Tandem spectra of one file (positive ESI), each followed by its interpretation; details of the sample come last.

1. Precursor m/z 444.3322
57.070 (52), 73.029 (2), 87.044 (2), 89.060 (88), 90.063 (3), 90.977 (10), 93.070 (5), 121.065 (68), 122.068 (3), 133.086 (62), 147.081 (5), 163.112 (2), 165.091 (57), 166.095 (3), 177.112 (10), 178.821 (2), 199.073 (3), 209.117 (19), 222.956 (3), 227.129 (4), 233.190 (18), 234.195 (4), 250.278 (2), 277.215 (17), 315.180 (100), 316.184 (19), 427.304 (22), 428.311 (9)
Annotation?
Likely CC(C)(C)CC(C)(C)c1ccc(OCCOCCOCCOCCOCCO)cc1 (C24H42O6, [M+NH4]+). Eluted at 256 s.
Possible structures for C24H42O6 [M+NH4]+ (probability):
CC(C)(C)CC(C)(C)c1ccc(OCCOCCOCCOCCOCCO)cc1: 0.76
other: 0.24
Fragment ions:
427.304 C24H43O6+
315.180 C16H27O6+ (*c1ccc(OCCOCCOCCOCCOCCO)cc1)
233.190 C16H25O+ (*CCOc1ccc(C(C)(C)CC(C)(C)C)cc1)
209.117 C12H17O3+
165.091 C10H13O2+
147.081 C10H11O+
121.065 C8H9O+
93.070 C7H9+
57.070 C4H9+ (*C(C)(C)C)

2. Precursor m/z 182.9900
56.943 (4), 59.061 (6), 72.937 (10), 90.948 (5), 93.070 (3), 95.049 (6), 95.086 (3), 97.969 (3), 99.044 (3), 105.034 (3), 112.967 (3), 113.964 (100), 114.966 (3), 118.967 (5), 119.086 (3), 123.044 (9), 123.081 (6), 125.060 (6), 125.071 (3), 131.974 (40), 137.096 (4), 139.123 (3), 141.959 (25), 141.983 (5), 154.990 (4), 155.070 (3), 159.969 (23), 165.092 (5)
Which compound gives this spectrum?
Reads as inorganic or metal-containing ion. This scan alone may not settle the call. Eluted at 257 s.

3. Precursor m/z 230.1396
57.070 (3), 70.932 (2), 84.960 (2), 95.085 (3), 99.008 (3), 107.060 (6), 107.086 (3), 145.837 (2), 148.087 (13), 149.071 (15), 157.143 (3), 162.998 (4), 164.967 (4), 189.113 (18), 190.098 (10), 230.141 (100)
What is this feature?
Ion formula probably C12H16N5+. This scan alone may not settle the call. Eluted at 258 s.
Fragment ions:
230.141 C12H16N5+ (precursor)
189.113 C10H13N4+
148.087 C8H10N3+
107.086 C8H11+
107.060 C6H7N2+
95.085 C7H11+
57.070 C4H9+

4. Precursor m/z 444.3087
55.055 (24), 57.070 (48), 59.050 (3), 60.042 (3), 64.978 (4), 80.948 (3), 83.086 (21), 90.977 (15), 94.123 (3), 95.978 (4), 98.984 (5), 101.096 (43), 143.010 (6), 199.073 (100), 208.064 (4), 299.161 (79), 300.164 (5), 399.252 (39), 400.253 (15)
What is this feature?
C20H47NO7P+; most likely C20H43O7P as [M+NH4]+. No structure assigned. Eluted at 259 s.
Fragment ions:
399.252 C18H40O7P+
299.161 C12H28O6P+
199.073 C6H16O5P+
143.010 C2H8O5P+
101.096 C6H13O+
98.984 H4O4P+
83.086 C6H11+
57.070 C4H9+
55.055 C4H7+

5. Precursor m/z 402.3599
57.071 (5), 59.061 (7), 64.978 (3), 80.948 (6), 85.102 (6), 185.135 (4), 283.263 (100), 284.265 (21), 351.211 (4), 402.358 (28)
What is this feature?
[M]+ of C23H48NO4; a weak lead is 2-hexadecanoyloxyethyl-bis(2-hydroxyethyl)-methylazanium, CCCCCCCCCCCCCCCC(=O)OCC[N+](C)(CCO)CCO or something close to it. Eluted at 260 s.
Possible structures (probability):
2-hexadecanoyloxyethyl-bis(2-hydroxyethyl)-methylazanium, CCCCCCCCCCCCCCCC(=O)OCC[N+](C)(CCO)CCO as [M]+: 0.69
2-[2-[2-(methylamino)ethoxy]ethoxy]ethyl hexadecanoate, CCCCCCCCCCCCCCCC(=O)OCCOCCOCCNC as [M+H]+: 0.03
other: 0.28
Fragment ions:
402.358 C23H48NO4+ (precursor)
283.263 C18H35O2+
85.102 C6H13+
57.071 C4H9+

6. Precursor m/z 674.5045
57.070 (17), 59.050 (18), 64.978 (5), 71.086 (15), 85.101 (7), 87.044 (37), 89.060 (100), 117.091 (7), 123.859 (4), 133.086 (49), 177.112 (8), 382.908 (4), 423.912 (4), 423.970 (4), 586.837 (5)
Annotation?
[M+NH4]+ of C33H68O12; a weak lead is CCCCCCCCCCCOCCOCCOCCOCCOCCOCCOCCOCCOCCOCCOCCO or something close to it. Class: Organooxygen compounds. Eluted at 260 s.
Possible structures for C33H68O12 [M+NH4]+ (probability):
CCCCCCCCCCCOCCOCCOCCOCCOCCOCCOCCOCCOCCOCCOCCO: 0.64
other: 0.36
Fragment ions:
177.112 C8H17O4+
133.086 C6H13O3+
117.091 C6H13O2+
89.060 C4H9O2+
87.044 C4H7O2+
85.101 C6H13+
71.086 C5H11+
59.050 C3H7O+
57.070 C4H9+

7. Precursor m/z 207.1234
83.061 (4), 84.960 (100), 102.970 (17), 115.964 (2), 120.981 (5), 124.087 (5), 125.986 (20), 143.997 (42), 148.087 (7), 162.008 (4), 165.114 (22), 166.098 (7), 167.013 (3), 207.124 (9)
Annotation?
Ion formula C10H15N4O+; adduct and structure open. This scan alone may not settle the call. Much of the strong signal is not assigned to this ion. Eluted at 260 s.

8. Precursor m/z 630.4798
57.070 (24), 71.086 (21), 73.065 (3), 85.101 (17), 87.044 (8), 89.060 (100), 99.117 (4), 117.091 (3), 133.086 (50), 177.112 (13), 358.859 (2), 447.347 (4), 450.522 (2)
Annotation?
[M+NH4]+ of C31H64O11; a weak lead is CCCCCCCCCCCOCCOCCOCCOCCOCCOCCOCCOCCOCCOCCO or something close to it. Eluted at 262 s.
Possible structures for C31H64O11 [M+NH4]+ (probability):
CCCCCCCCCCCOCCOCCOCCOCCOCCOCCOCCOCCOCCOCCO: 0.61
other: 0.39
Fragment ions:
177.112 C8H17O4+
133.086 C6H13O3+
89.060 C4H9O2+
87.044 C4H7O2+
85.101 C6H13+
71.086 C5H11+
57.070 C4H9+

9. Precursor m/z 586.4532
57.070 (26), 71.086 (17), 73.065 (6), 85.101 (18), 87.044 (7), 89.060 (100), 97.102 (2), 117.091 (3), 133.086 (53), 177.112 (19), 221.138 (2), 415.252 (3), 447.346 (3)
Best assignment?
[M+NH4]+ of C29H60O10; a weak lead is CCCCCCCCCCCOCCOCCOCCOCCOCCOCCOCCOCCOCCO or something close to it. Class: Organooxygen compounds. Eluted at 262 s.
Possible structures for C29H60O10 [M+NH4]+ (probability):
CCCCCCCCCCCOCCOCCOCCOCCOCCOCCOCCOCCOCCO: 0.61
other: 0.39
Fragment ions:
177.112 C8H17O4+
133.086 C6H13O3+
89.060 C4H9O2+
87.044 C4H7O2+
85.101 C6H13+
73.065 C4H9O+
71.086 C5H11+
57.070 C4H9+

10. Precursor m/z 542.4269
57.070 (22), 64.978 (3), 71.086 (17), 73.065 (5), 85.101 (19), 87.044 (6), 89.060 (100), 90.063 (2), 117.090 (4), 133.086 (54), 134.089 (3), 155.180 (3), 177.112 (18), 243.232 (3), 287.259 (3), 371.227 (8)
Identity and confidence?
[M+NH4]+ of C27H56O9; a weak lead is CCCCCCCCCCCOCCOCCOCCOCCOCCOCCOCCOCCO or something close to it. Class: Organooxygen compounds. Eluted at 262 s.
Possible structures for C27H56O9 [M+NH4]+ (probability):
CCCCCCCCCCCOCCOCCOCCOCCOCCOCCOCCOCCO: 0.60
other: 0.40
Fragment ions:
371.227 C16H35O9+
177.112 C8H17O4+
133.086 C6H13O3+
117.090 C6H13O2+
89.060 C4H9O2+
87.044 C4H7O2+
85.101 C6H13+
73.065 C4H9O+
71.086 C5H11+
57.070 C4H9+

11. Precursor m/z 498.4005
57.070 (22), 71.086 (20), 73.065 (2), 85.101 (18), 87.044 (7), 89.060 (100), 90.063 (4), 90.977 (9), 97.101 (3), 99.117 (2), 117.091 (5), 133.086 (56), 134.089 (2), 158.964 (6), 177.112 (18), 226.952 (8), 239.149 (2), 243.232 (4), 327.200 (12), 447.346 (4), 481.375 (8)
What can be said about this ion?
[M+NH4]+ of C25H52O8; a weak lead is CCCCCCCCCCCOCCOCCOCCOCCOCCOCCOCCO or something close to it. Eluted at 264 s.
Possible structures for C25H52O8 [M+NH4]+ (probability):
CCCCCCCCCCCOCCOCCOCCOCCOCCOCCOCCO: 0.54
other: 0.46
Fragment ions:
481.375 C25H53O8+
327.200 C14H31O8+
243.232 C15H31O2+
177.112 C8H17O4+
133.086 C6H13O3+
117.091 C6H13O2+
89.060 C4H9O2+
87.044 C4H7O2+
85.101 C6H13+
71.086 C5H11+
57.070 C4H9+

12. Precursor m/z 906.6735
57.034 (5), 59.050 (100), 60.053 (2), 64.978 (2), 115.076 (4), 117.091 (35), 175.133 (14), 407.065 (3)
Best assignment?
Likely CC(O)COC(C)COC(C)COC(C)COC(C)COC(C)COC(C)COC(C)COC(C)COC(C)COC(C)COC(C)COC(C)COC(C)COC(C)CO (C45H92O16, [M+NH4]+). Class: Organooxygen compounds. Eluted at 264 s.
Possible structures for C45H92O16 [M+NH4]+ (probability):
CC(O)COC(C)COC(C)COC(C)COC(C)COC(C)COC(C)COC(C)COC(C)COC(C)COC(C)COC(C)COC(C)COC(C)COC(C)CO: 0.78
other: 0.22
Fragment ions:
175.133 C9H19O3+
117.091 C6H13O2+
59.050 C3H7O+
57.034 C3H5O+

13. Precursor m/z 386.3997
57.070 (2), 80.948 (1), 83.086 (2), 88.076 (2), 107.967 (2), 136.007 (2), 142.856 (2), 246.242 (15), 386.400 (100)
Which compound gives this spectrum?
Ion formula probably C24H52NO2+. Eluted at 264 s.
Fragment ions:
386.400 C24H52NO2+ (precursor)
246.242 C14H32NO2+
83.086 C6H11+
57.070 C4H9+

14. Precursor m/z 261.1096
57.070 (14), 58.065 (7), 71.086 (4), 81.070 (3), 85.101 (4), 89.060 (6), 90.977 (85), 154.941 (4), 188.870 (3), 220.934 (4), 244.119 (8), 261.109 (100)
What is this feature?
Ion formula probably C13H18NaO4+. This scan alone may not settle the call. Eluted at 265 s.

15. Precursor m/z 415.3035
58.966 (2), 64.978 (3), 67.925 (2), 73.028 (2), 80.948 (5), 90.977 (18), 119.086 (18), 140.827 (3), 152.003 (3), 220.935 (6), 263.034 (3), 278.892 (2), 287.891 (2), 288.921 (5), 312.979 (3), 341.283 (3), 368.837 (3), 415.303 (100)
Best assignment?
Fragments with one fitting formula: 119.086 C9H11+, 73.028 C3H5O2+. Eluted at 265 s.

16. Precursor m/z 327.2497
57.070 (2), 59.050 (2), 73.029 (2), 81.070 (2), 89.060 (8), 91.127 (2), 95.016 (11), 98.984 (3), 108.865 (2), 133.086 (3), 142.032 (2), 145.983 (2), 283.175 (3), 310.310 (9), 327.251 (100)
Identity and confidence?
Ion formula probably C17H36NaO4+. Eluted at 265 s.

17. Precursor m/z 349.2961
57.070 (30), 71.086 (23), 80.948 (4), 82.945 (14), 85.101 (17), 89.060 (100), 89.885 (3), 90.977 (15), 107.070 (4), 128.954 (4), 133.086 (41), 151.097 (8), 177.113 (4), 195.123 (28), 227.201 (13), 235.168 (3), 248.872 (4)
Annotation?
Likely 2-[2-[2-(2-undecoxyethoxy)ethoxy]ethoxy]ethanol, CCCCCCCCCCCOCCOCCOCCOCCO or a close isomer (C19H40O5, [M+H]+). Class: Organooxygen compounds. Eluted at 266 s.
Possible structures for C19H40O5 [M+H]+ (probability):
2-[2-[2-(2-undecoxyethoxy)ethoxy]ethoxy]ethanol, CCCCCCCCCCCOCCOCCOCCOCCO: 0.71
other: 0.29
Fragment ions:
195.123 C8H19O5+
151.097 C6H15O4+
107.070 C4H11O3+
85.101 C6H13+
71.086 C5H11+
57.070 C4H9+

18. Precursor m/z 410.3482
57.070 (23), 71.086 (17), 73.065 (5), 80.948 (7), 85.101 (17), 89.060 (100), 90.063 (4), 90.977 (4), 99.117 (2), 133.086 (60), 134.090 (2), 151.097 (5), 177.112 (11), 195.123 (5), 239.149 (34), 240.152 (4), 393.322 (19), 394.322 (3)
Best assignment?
[M+NH4]+ of C21H44O6; a weak lead is 2-[2-[2-[2-(2-undecoxyethoxy)ethoxy]ethoxy]ethoxy]ethanol, CCCCCCCCCCCOCCOCCOCCOCCOCCO or something close to it. Eluted at 266 s.
Possible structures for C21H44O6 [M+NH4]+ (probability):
2-[2-[2-[2-(2-undecoxyethoxy)ethoxy]ethoxy]ethoxy]ethanol, CCCCCCCCCCCOCCOCCOCCOCCOCCO: 0.57
CC(C)CCCCCCCCOCCOCCOCCOCCOCCO: 0.06
CCCCCCCC(C)CCOCCOCCOCCOCCOCCO: 0.05
CCC(C)CCCCCCCOCCOCCOCCOCCOCCO: 0.05
other: 0.27
Fragment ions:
393.322 C21H45O6+
239.149 C10H23O6+
195.123 C8H19O5+
151.097 C6H15O4+
85.101 C6H13+
73.065 C4H9O+
71.086 C5H11+
57.070 C4H9+

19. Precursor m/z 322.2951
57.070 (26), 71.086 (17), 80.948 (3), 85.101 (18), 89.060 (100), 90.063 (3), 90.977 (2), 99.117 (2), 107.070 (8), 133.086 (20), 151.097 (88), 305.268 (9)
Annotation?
Likely 2-[2-(2-undecoxyethoxy)ethoxy]ethanol, CCCCCCCCCCCOCCOCCOCCO or a close isomer (C17H36O4, [M+NH4]+). Class: Organooxygen compounds. Eluted at 267 s.
Possible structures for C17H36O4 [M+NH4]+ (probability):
2-[2-(2-undecoxyethoxy)ethoxy]ethanol, CCCCCCCCCCCOCCOCCOCCO: 0.72
other: 0.28
Fragment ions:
305.268 C17H37O4+
151.097 C6H15O4+
107.070 C4H11O3+
85.101 C6H13+
71.086 C5H11+
57.070 C4H9+

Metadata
Source: Homo sapiens
Acquired on: Q Exactive
Study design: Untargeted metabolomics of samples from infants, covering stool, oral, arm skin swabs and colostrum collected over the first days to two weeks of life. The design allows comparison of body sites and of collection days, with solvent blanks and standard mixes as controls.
Run details: method: C18 reverse phase, positive ESI, Q Exactive; extract: ethanol-water (9:1); run type: standard
